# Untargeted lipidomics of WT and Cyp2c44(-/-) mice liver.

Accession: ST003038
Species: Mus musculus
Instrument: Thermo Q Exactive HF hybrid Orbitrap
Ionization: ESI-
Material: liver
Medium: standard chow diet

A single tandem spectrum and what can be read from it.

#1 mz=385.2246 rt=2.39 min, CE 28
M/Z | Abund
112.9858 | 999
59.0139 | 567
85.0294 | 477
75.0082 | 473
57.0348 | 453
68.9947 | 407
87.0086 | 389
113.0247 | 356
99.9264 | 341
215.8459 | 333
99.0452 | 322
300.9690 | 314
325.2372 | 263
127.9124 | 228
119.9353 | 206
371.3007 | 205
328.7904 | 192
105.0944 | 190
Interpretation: Fragments with one fitting formula: 113.0247 C5H5O3-, 99.0452 C5H7O2-, 87.0086 C3H3O3-, 85.0294 C4H5O2-, 59.0139 C2H3O2-, 57.0348 C3H5O-. Formula: undetermined. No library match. The spectrum may be mixed.
